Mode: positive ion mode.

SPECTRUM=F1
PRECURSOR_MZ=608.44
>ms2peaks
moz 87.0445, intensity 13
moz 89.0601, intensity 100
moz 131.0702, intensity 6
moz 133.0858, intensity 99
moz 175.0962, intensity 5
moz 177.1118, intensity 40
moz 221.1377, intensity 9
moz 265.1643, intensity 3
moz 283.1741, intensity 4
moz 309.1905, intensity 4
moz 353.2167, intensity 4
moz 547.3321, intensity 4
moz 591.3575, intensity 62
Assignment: Small ions: 89.0601 C4H9O2+, 87.0445 C4H7O2+. Possible markers: 89.0601 (polyethylene glycol unit). Retention time: 204 s.

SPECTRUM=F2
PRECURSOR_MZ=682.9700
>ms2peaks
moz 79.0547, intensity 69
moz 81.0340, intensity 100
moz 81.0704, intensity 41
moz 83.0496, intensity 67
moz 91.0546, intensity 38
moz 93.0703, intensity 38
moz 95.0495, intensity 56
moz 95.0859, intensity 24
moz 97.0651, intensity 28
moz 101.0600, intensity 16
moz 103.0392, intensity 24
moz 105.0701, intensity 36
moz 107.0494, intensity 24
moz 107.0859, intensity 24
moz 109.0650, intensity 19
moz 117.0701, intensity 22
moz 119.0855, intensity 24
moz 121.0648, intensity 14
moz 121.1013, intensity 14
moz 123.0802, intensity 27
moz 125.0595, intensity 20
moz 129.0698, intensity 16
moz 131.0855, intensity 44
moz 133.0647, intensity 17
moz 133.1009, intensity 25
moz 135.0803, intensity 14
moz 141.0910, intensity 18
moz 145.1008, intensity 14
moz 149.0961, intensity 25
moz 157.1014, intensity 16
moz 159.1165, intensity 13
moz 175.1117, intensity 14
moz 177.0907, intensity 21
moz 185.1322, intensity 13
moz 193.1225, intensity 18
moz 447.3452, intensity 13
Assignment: Small ions: 159.1165 C12H15+, 157.1014 C12H13+, 145.1008 C11H13+, 133.1009 C10H13+, 131.0855 C10H11+, 129.0698 C10H9+, 121.1013 C9H13+, 119.0855 C9H11+, 117.0701 C9H9+, 107.0859 C8H11+, 105.0701 C8H9+, 103.0392 C4H7O3+, 95.0859 C7H11+, 93.0703 C7H9+, 91.0546 C7H7+, 81.0704 C6H9+, 79.0547 C6H7+. Possible markers: 91.0546 (benzyl or tropylium). Retention time: 204 s.

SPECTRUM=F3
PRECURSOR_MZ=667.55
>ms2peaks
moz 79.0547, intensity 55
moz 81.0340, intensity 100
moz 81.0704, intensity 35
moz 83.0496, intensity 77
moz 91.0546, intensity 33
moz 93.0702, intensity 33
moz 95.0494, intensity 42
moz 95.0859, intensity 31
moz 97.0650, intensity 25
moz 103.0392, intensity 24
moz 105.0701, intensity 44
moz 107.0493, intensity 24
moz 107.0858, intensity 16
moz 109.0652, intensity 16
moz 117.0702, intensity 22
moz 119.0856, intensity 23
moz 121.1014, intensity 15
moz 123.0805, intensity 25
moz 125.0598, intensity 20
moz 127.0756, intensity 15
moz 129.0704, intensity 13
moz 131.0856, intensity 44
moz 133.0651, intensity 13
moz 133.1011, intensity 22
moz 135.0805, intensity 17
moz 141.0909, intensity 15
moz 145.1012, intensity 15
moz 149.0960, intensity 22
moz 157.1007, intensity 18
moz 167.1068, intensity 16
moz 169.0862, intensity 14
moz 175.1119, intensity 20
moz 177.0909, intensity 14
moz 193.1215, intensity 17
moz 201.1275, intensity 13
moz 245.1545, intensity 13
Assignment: Small ions: 157.1007 C12H13+, 145.1012 C11H13+, 133.1011 C10H13+, 131.0856 C10H11+, 129.0704 C10H9+, 121.1014 C9H13+, 119.0856 C9H11+, 117.0702 C9H9+, 107.0858 C8H11+, 105.0701 C8H9+, 103.0392 C4H7O3+, 95.0859 C7H11+, 93.0702 C7H9+, 91.0546 C7H7+, 81.0704 C6H9+, 79.0547 C6H7+. Possible markers: 91.0546 (benzyl or tropylium). Retention time: 204 s.

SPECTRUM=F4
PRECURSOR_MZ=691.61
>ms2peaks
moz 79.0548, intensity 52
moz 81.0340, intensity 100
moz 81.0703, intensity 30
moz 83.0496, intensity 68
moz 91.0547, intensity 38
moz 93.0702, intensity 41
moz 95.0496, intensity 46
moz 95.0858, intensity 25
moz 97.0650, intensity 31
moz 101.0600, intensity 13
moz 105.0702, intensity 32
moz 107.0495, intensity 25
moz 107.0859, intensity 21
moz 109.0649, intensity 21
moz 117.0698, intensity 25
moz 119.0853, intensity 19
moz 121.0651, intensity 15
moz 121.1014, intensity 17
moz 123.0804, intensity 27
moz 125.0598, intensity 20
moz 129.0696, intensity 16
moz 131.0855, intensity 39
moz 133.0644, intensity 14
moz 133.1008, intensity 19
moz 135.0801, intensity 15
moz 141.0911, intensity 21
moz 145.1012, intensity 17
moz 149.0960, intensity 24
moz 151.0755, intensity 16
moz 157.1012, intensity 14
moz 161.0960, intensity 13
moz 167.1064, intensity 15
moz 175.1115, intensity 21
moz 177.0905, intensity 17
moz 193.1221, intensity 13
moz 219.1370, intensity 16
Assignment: Small ions: 157.1012 C12H13+, 145.1012 C11H13+, 133.1008 C10H13+, 131.0855 C10H11+, 129.0696 C10H9+, 121.1014 C9H13+, 119.0853 C9H11+, 117.0698 C9H9+, 107.0859 C8H11+, 105.0702 C8H9+, 95.0858 C7H11+, 93.0702 C7H9+, 91.0547 C7H7+, 81.0703 C6H9+, 79.0548 C6H7+. Possible markers: 91.0547 (benzyl or tropylium). Retention time: 204 s.

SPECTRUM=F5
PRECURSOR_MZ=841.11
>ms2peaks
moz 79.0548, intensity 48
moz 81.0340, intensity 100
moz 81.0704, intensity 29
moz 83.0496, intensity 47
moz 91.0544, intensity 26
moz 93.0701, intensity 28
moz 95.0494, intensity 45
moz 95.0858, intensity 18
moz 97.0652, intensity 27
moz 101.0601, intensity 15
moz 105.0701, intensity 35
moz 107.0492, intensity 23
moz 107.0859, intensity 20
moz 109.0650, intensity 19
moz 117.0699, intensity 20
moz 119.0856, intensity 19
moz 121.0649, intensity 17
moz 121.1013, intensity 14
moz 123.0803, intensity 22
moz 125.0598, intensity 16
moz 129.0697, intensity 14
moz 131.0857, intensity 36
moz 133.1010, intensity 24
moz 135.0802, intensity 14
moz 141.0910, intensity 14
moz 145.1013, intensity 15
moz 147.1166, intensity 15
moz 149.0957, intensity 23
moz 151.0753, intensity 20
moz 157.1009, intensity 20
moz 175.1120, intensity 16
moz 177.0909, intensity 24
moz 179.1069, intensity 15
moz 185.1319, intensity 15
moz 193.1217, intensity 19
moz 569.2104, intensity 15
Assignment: Small ions: 157.1009 C12H13+, 147.1166 C11H15+, 145.1013 C11H13+, 133.1010 C10H13+, 131.0857 C10H11+, 129.0697 C10H9+, 121.1013 C9H13+, 119.0856 C9H11+, 117.0699 C9H9+, 107.0859 C8H11+, 105.0701 C8H9+, 95.0858 C7H11+, 93.0701 C7H9+, 91.0544 C7H7+, 81.0704 C6H9+, 79.0548 C6H7+. Possible markers: 91.0544 (benzyl or tropylium). Retention time: 204 s.

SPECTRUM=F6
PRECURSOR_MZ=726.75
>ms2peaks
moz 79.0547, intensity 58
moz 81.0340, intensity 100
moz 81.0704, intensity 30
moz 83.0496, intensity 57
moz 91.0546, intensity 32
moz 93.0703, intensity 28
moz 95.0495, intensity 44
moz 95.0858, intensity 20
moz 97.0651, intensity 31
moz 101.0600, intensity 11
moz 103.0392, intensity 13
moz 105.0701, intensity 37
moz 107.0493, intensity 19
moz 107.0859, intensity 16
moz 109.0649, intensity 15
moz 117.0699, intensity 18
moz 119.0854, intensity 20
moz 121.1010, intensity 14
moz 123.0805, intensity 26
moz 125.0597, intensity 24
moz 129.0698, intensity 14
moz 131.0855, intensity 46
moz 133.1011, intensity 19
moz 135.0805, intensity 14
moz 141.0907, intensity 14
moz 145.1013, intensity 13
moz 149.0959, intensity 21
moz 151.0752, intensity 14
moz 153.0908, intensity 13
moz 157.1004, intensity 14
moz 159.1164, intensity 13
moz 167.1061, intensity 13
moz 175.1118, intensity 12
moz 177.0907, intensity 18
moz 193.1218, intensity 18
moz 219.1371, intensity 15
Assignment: Small ions: 159.1164 C12H15+, 145.1013 C11H13+, 133.1011 C10H13+, 131.0855 C10H11+, 129.0698 C10H9+, 121.1010 C9H13+, 119.0854 C9H11+, 117.0699 C9H9+, 107.0859 C8H11+, 105.0701 C8H9+, 103.0392 C4H7O3+, 95.0858 C7H11+, 93.0703 C7H9+, 91.0546 C7H7+, 81.0704 C6H9+, 79.0547 C6H7+. Possible markers: 91.0546 (benzyl or tropylium). Retention time: 205 s.

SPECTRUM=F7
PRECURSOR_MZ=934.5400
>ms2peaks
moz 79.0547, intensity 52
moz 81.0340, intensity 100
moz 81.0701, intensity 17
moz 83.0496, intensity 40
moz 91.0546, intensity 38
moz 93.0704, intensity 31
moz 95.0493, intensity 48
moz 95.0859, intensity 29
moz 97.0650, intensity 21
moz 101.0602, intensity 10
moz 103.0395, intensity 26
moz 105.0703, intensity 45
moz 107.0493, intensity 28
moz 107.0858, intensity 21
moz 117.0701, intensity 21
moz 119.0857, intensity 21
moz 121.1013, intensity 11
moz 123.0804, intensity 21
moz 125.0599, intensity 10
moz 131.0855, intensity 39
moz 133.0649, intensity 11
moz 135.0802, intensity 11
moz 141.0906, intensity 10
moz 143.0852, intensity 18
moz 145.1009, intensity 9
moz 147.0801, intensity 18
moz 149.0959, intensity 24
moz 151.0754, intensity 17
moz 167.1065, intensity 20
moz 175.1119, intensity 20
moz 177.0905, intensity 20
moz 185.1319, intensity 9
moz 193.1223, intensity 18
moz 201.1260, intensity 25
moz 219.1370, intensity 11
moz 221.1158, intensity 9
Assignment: Small ions: 145.1009 C11H13+, 143.0852 C11H11+, 131.0855 C10H11+, 121.1013 C9H13+, 119.0857 C9H11+, 117.0701 C9H9+, 107.0858 C8H11+, 105.0703 C8H9+, 103.0395 C4H7O3+, 95.0859 C7H11+, 93.0704 C7H9+, 91.0546 C7H7+, 81.0701 C6H9+, 79.0547 C6H7+. Possible markers: 91.0546 (benzyl or tropylium). Retention time: 205 s.

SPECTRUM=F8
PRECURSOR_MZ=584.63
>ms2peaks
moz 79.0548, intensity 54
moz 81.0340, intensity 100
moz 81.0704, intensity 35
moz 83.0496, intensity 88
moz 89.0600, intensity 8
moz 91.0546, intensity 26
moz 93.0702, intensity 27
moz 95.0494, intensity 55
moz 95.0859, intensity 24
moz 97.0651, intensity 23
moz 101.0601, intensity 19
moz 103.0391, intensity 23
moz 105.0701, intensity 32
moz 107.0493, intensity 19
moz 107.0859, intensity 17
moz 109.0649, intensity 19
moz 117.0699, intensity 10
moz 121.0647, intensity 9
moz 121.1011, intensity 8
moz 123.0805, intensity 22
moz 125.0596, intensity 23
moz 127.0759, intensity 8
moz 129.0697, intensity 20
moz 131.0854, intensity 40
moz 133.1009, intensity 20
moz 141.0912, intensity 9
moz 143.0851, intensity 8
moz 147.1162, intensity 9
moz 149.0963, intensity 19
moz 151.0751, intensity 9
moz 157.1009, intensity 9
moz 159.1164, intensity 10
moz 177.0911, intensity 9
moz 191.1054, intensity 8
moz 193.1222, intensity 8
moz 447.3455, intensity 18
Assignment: Small ions: 159.1164 C12H15+, 157.1009 C12H13+, 143.0851 C11H11+, 133.1009 C10H13+, 131.0854 C10H11+, 129.0697 C10H9+, 121.1011 C9H13+, 117.0699 C9H9+, 107.0859 C8H11+, 105.0701 C8H9+, 103.0391 C4H7O3+, 95.0859 C7H11+, 93.0702 C7H9+, 91.0546 C7H7+, 89.0600 C4H9O2+, 81.0704 C6H9+, 79.0548 C6H7+. Possible markers: 91.0546 (benzyl or tropylium). Retention time: 205 s.

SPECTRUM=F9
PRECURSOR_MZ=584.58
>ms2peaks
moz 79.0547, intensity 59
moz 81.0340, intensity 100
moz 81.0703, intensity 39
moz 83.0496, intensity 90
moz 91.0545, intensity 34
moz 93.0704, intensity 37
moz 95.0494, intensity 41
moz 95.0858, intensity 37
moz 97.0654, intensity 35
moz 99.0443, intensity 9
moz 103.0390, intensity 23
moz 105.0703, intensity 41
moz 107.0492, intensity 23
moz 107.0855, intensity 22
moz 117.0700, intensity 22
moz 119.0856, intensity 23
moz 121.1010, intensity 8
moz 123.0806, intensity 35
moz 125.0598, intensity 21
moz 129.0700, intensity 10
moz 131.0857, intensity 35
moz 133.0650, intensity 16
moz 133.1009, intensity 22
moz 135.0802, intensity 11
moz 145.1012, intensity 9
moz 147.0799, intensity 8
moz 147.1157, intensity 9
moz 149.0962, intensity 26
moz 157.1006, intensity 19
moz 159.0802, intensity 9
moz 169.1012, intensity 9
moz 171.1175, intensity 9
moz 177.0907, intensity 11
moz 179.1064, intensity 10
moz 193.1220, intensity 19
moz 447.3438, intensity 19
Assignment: Small ions: 171.1175 C13H15+, 169.1012 C13H13+, 145.1012 C11H13+, 133.1009 C10H13+, 131.0857 C10H11+, 129.0700 C10H9+, 121.1010 C9H13+, 119.0856 C9H11+, 117.0700 C9H9+, 107.0855 C8H11+, 105.0703 C8H9+, 103.0390 C4H7O3+, 97.0654 C6H9O+, 95.0858 C7H11+, 93.0704 C7H9+, 91.0545 C7H7+, 81.0703 C6H9+, 79.0547 C6H7+. Possible markers: 91.0545 (benzyl or tropylium). Retention time: 205 s.

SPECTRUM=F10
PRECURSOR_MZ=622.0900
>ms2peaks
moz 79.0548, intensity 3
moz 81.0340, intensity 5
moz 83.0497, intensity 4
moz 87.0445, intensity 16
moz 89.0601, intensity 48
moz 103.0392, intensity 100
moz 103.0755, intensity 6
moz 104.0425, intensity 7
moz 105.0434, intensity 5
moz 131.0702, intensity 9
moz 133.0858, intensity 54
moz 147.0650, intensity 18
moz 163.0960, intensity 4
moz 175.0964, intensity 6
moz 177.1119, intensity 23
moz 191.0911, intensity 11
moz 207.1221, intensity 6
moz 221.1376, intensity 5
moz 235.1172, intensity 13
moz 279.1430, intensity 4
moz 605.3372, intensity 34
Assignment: Small ions: 103.0392 C4H7O3+, 89.0601 C4H9O2+, 87.0445 C4H7O2+. Possible markers: 89.0601 (polyethylene glycol unit). Retention time: 205 s.

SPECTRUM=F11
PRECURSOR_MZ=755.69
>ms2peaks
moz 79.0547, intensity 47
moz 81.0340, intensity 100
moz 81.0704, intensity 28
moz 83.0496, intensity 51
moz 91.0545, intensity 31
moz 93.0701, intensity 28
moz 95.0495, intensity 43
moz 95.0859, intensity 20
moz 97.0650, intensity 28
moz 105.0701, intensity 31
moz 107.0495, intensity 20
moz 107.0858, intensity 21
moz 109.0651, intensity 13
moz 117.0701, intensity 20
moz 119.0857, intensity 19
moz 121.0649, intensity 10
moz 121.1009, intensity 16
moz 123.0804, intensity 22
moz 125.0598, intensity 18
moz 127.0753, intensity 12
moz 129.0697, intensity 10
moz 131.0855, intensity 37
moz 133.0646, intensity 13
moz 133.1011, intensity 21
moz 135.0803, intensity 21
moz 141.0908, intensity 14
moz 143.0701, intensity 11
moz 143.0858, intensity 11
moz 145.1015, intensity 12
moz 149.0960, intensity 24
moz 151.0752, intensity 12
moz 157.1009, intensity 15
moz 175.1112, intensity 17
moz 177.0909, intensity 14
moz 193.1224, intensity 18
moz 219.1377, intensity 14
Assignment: Small ions: 157.1009 C12H13+, 145.1015 C11H13+, 143.0858 C11H11+, 133.1011 C10H13+, 131.0855 C10H11+, 129.0697 C10H9+, 121.1009 C9H13+, 119.0857 C9H11+, 117.0701 C9H9+, 107.0858 C8H11+, 105.0701 C8H9+, 95.0859 C7H11+, 93.0701 C7H9+, 91.0545 C7H7+, 81.0704 C6H9+, 79.0547 C6H7+. Possible markers: 91.0545 (benzyl or tropylium). Retention time: 206 s.

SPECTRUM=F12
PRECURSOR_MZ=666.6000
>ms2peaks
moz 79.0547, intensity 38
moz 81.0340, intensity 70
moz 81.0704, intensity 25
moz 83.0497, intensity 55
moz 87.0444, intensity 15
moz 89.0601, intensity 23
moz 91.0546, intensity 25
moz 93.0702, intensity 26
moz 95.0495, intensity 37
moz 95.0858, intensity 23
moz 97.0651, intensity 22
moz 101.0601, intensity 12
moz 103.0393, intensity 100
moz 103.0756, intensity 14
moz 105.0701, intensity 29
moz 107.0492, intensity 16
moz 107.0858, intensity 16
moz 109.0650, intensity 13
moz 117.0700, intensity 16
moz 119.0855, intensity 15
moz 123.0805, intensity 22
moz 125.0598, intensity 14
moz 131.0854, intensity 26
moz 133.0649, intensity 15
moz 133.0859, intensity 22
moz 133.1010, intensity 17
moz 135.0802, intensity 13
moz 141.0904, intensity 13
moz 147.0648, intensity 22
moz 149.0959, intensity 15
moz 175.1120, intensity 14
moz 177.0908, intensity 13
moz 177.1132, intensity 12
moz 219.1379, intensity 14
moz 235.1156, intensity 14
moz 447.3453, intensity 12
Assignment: Small ions: 133.1010 C10H13+, 131.0854 C10H11+, 119.0855 C9H11+, 117.0700 C9H9+, 107.0858 C8H11+, 105.0701 C8H9+, 103.0393 C4H7O3+, 95.0858 C7H11+, 93.0702 C7H9+, 91.0546 C7H7+, 89.0601 C4H9O2+, 87.0444 C4H7O2+, 81.0704 C6H9+, 79.0547 C6H7+. Possible markers: 91.0546 (benzyl or tropylium), 89.0601 (polyethylene glycol unit). Retention time: 206 s.

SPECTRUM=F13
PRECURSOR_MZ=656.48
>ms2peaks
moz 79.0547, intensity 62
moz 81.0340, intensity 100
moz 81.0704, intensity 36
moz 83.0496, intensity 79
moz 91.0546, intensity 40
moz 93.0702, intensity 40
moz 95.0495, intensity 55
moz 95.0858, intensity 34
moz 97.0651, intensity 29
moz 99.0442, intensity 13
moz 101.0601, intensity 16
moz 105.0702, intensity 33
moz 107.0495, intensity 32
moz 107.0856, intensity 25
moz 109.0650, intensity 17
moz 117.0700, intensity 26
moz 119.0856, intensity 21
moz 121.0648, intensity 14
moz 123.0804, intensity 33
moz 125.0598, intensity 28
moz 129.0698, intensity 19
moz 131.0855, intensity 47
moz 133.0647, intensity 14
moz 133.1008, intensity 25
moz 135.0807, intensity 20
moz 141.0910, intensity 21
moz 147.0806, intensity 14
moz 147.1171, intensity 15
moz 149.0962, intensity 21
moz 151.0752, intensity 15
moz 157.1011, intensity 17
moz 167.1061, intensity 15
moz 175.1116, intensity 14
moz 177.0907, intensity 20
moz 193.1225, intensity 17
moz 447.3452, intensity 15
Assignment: Small ions: 157.1011 C12H13+, 147.1171 C11H15+, 133.1008 C10H13+, 131.0855 C10H11+, 129.0698 C10H9+, 119.0856 C9H11+, 117.0700 C9H9+, 107.0856 C8H11+, 105.0702 C8H9+, 95.0858 C7H11+, 93.0702 C7H9+, 91.0546 C7H7+, 81.0704 C6H9+, 79.0547 C6H7+. Possible markers: 91.0546 (benzyl or tropylium). Retention time: 206 s.

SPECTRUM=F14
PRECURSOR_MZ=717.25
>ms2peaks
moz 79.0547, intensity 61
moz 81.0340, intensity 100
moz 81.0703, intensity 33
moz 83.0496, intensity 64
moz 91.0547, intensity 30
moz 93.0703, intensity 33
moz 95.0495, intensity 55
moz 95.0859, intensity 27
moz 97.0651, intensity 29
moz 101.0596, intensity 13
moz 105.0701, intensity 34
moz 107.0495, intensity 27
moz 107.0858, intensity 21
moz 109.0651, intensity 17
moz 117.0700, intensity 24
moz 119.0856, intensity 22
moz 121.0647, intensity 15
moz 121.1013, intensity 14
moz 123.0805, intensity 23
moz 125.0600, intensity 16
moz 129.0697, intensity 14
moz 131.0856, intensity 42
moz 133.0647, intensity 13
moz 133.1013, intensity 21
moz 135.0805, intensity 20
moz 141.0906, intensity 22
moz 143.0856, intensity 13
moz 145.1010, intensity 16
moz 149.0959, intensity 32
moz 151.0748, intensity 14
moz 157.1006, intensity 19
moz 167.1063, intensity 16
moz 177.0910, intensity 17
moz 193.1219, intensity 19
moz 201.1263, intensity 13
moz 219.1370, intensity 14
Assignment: Small ions: 145.1010 C11H13+, 143.0856 C11H11+, 133.1013 C10H13+, 131.0856 C10H11+, 129.0697 C10H9+, 121.1013 C9H13+, 119.0856 C9H11+, 117.0700 C9H9+, 107.0858 C8H11+, 105.0701 C8H9+, 95.0859 C7H11+, 93.0703 C7H9+, 91.0547 C7H7+, 81.0703 C6H9+, 79.0547 C6H7+. Possible markers: 91.0547 (benzyl or tropylium). Retention time: 206 s.

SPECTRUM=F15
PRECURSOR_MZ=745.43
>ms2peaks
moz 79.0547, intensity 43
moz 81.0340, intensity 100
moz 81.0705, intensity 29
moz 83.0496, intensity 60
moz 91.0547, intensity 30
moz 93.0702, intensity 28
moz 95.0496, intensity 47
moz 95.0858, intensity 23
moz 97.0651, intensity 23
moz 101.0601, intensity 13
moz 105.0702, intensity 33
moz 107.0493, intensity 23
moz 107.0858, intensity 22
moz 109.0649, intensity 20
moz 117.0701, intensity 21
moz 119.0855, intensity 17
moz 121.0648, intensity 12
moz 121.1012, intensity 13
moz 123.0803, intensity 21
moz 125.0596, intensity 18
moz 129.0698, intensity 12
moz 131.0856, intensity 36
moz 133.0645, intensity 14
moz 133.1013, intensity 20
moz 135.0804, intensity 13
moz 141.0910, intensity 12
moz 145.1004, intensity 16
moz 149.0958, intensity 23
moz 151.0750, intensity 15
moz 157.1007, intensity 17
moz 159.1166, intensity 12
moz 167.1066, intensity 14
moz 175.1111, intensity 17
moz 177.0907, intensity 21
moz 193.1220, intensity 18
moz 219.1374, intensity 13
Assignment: Small ions: 159.1166 C12H15+, 157.1007 C12H13+, 133.1013 C10H13+, 131.0856 C10H11+, 129.0698 C10H9+, 121.1012 C9H13+, 119.0855 C9H11+, 117.0701 C9H9+, 107.0858 C8H11+, 105.0702 C8H9+, 95.0858 C7H11+, 93.0702 C7H9+, 91.0547 C7H7+, 81.0705 C6H9+, 79.0547 C6H7+. Possible markers: 91.0547 (benzyl or tropylium). Retention time: 206 s.

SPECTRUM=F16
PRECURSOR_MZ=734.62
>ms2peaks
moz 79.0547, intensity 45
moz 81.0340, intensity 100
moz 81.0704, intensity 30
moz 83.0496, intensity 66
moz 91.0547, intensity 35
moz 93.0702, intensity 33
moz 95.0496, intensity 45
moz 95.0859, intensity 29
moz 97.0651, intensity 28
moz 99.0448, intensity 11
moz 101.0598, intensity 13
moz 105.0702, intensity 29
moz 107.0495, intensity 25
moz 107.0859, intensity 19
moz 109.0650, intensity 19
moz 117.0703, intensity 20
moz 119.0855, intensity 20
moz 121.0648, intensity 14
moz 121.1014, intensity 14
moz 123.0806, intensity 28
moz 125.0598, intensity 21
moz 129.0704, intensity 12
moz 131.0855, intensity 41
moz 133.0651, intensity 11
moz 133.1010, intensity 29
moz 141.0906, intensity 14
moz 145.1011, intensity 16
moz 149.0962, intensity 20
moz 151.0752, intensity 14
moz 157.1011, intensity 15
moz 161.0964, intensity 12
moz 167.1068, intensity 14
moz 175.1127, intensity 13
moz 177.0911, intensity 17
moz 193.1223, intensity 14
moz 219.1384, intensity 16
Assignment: Small ions: 157.1011 C12H13+, 145.1011 C11H13+, 133.1010 C10H13+, 131.0855 C10H11+, 129.0704 C10H9+, 121.1014 C9H13+, 119.0855 C9H11+, 117.0703 C9H9+, 107.0859 C8H11+, 105.0702 C8H9+, 99.0448 C5H7O2+, 95.0859 C7H11+, 93.0702 C7H9+, 91.0547 C7H7+, 81.0704 C6H9+, 79.0547 C6H7+. Possible markers: 91.0547 (benzyl or tropylium). Retention time: 207 s.

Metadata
Species: Homo sapiens
Mass spectrometer: Q Exactive
Sample metadata: material: feces; method: Q Exactive
Dataset: AMG SeedGrant
Tags: fecal, American gut, uk gut
MassIVE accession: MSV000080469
